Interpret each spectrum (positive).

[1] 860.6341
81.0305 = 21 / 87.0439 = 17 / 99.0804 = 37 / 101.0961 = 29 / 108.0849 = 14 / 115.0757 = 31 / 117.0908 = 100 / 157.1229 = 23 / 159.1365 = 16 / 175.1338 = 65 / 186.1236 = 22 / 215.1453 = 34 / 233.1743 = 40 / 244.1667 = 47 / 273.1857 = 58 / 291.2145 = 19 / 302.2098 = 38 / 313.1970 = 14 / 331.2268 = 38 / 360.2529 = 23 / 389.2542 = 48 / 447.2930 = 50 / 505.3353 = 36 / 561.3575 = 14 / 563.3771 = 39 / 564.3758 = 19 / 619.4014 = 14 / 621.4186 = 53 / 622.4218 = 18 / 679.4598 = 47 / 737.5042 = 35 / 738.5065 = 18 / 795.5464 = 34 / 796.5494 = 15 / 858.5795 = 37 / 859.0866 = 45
Fragments with one fitting formula: 157.1229 C9H17O2+, 115.0757 C6H11O2+, 101.0961 C6H13O+, 87.0439 C4H7O2+. Retention 9.2 min.

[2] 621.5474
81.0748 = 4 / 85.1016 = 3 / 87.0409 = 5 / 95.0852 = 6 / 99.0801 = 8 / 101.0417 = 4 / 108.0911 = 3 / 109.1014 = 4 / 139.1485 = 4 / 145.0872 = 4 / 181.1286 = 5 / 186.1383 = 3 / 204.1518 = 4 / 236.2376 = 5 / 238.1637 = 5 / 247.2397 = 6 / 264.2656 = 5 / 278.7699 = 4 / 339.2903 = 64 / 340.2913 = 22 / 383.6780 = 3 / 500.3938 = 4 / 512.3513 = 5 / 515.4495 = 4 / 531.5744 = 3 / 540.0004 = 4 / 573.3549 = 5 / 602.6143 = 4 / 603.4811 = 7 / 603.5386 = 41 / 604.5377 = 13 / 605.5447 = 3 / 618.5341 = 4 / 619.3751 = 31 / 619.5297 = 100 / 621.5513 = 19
Tentative composition C39H73O5+. Retention 9.3 min.

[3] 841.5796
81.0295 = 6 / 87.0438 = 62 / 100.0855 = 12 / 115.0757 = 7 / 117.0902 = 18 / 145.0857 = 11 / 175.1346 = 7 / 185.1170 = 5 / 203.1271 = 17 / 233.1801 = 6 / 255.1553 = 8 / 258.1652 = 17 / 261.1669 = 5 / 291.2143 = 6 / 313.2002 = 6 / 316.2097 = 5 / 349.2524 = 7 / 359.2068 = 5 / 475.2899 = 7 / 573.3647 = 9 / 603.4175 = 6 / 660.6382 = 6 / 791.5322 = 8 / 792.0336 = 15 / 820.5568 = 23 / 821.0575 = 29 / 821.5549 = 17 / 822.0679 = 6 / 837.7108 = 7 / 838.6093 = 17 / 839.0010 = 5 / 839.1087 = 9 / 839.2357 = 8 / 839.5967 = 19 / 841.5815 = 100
Fragments with one fitting formula: 115.0757 C6H11O2+, 87.0438 C4H7O2+. Retention 9.2 min.

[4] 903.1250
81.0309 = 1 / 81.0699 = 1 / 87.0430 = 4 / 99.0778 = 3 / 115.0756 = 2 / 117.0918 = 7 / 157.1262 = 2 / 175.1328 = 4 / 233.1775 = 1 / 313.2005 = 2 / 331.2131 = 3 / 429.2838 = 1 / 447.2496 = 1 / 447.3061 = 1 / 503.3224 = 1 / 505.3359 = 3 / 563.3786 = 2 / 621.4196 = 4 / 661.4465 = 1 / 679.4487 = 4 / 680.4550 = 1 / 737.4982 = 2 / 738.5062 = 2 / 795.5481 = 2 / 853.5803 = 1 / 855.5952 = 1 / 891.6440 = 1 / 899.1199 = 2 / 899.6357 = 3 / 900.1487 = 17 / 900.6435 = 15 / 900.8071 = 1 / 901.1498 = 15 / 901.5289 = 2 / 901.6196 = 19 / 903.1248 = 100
Fragments with one fitting formula: 117.0918 C6H13O2+, 115.0756 C6H11O2+, 81.0699 C6H9+. Retention 9.3 min.

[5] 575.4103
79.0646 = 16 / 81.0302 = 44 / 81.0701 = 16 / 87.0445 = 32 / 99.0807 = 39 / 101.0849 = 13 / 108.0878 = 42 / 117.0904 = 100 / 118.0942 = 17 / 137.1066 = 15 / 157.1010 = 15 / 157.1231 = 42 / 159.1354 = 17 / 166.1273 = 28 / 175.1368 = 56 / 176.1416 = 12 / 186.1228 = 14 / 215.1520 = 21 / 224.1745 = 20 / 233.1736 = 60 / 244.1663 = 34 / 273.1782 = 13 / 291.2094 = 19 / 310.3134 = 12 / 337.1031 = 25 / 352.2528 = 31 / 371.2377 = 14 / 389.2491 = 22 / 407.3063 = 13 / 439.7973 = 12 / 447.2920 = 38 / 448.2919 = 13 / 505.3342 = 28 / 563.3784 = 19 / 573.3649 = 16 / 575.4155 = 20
Fragments with one fitting formula: 157.1231 C9H17O2+, 157.1010 C12H13+, 99.0807 C6H11O+, 87.0445 C4H7O2+, 81.0701 C6H9+. Retention 9.2 min.

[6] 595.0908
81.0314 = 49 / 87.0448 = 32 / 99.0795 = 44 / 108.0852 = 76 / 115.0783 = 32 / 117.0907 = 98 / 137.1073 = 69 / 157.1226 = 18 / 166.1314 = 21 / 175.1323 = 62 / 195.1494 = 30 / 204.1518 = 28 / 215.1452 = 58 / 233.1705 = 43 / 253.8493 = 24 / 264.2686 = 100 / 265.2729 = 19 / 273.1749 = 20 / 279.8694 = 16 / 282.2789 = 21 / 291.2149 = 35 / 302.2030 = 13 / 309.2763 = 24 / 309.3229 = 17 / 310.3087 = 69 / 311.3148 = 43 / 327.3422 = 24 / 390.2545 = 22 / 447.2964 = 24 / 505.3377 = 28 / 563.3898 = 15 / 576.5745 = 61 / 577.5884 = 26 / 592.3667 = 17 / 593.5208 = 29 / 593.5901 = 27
Fragments with one fitting formula: 157.1226 C9H17O2+, 137.1073 C8H13N2+, 87.0448 C4H7O2+. Retention 9.3 min.

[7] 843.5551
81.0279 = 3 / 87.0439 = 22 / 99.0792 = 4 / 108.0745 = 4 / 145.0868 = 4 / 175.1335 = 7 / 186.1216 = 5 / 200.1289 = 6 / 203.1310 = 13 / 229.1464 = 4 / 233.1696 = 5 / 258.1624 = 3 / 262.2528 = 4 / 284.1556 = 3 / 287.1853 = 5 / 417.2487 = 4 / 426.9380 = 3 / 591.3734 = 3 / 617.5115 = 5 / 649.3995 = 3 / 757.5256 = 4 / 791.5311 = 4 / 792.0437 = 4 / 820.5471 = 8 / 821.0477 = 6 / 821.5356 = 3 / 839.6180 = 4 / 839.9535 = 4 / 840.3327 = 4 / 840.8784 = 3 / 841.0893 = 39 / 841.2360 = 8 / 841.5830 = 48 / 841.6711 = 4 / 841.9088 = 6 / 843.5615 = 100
Fragments with one fitting formula: 145.0868 C7H13O3+, 87.0439 C4H7O2+. Retention 9.1 min.

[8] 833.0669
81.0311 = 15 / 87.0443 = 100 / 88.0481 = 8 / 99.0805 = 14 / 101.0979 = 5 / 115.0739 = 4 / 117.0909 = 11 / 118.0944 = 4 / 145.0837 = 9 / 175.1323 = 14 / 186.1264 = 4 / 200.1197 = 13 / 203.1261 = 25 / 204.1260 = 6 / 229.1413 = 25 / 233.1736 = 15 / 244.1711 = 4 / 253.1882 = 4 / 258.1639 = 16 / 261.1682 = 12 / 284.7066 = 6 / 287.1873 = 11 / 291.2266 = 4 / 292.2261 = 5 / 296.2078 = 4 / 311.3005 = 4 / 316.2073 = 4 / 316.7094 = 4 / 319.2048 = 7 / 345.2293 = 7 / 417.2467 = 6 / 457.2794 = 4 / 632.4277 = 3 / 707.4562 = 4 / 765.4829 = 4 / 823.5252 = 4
Fragments with one fitting formula: 99.0805 C6H11O+, 87.0443 C4H7O2+. Retention 9.2 min.

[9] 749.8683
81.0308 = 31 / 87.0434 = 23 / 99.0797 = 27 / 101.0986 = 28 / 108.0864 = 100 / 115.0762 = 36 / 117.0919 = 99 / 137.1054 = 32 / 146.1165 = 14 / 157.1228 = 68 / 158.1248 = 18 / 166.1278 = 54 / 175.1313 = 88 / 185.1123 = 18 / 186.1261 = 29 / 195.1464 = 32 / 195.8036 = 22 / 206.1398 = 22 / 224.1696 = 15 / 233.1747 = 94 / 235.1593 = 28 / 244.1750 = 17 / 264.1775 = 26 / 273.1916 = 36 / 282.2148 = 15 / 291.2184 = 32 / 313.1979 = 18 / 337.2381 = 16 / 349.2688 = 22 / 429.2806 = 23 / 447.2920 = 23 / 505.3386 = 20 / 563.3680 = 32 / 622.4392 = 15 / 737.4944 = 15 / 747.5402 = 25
Fragments with one fitting formula: 157.1228 C9H17O2+, 117.0919 C6H13O2+, 115.0762 C6H11O2+. Retention 9.2 min.

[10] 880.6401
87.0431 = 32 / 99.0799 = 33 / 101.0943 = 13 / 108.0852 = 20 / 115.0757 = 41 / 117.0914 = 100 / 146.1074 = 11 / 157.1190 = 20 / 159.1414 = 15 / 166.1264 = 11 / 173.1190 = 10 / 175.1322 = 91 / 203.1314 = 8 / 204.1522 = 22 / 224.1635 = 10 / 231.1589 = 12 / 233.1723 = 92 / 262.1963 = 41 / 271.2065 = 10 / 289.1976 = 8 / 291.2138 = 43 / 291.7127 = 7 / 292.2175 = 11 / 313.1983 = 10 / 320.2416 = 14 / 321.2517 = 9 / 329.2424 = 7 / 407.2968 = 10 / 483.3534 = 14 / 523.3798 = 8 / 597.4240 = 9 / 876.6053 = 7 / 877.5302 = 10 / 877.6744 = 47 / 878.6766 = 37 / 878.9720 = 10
Fragments with one fitting formula: 117.0914 C6H13O2+, 115.0757 C6H11O2+. Retention 9.3 min.

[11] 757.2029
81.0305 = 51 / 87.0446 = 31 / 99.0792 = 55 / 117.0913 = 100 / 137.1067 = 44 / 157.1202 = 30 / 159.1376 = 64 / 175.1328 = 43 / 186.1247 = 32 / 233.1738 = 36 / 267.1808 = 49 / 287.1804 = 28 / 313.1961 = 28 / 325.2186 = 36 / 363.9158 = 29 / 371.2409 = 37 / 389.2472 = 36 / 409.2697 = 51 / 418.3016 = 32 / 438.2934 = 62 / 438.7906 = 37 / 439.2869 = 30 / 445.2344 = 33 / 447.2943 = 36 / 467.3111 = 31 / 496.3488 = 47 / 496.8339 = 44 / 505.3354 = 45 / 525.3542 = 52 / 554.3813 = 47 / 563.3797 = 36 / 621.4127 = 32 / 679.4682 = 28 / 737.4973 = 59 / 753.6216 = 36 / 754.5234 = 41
Fragments with one fitting formula: 117.0913 C6H13O2+, 87.0446 C4H7O2+. Retention 9.2 min.

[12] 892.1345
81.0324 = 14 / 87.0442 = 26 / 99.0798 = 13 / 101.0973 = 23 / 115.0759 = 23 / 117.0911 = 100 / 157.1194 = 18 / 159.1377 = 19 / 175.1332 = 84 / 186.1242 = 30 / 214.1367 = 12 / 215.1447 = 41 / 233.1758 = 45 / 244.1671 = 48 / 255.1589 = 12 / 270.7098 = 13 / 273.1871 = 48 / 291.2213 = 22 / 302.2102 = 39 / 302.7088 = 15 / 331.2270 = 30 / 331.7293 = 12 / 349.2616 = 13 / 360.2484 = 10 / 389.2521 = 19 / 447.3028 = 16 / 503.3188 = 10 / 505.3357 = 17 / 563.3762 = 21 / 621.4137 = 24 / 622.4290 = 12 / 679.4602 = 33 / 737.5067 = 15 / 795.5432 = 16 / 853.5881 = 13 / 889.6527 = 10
Fragments with one fitting formula: 117.0911 C6H13O2+, 115.0759 C6H11O2+, 87.0442 C4H7O2+. Retention 9.3 min.

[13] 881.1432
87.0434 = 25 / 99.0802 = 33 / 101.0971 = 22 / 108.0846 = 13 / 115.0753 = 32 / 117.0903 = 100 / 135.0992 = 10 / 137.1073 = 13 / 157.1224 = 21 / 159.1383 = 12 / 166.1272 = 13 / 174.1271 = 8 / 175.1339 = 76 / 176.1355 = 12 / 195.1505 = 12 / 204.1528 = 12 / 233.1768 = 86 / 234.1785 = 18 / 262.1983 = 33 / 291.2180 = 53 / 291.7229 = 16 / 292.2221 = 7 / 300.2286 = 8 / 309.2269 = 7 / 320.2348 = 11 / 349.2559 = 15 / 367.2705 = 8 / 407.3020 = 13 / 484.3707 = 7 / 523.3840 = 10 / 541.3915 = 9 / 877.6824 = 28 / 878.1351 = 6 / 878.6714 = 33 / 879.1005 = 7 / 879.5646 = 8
Fragments with one fitting formula: 159.1383 C9H19O2+, 137.1073 C8H13N2+, 87.0434 C4H7O2+. Retention 9.3 min.

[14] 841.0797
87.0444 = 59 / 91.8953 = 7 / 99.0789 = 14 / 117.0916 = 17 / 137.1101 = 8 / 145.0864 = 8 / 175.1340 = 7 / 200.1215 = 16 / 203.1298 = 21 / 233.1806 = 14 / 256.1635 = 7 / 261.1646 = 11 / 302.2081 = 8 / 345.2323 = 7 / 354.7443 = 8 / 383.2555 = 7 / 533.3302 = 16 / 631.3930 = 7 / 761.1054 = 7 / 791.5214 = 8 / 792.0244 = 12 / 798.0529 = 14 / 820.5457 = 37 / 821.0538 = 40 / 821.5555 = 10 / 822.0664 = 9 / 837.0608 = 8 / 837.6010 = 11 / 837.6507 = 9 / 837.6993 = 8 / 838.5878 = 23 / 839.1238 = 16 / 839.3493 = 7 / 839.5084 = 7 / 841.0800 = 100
Fragments with one fitting formula: 145.0864 C7H13O3+, 117.0916 C6H13O2+, 87.0444 C4H7O2+. Retention 9.2 min.

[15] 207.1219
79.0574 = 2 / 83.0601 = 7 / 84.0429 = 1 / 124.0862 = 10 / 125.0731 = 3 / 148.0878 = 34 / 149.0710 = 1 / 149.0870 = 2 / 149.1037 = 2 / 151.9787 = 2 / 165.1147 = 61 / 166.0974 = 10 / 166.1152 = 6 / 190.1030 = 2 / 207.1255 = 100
Ion C10H15N4O+, likely [M+H]+ of C10H14N4O; structure open. Retention 9.3 min.

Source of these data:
Organism or sample type: Homo sapiens
MS platform: maXis
Material: feces
Project: Danone fermentation study
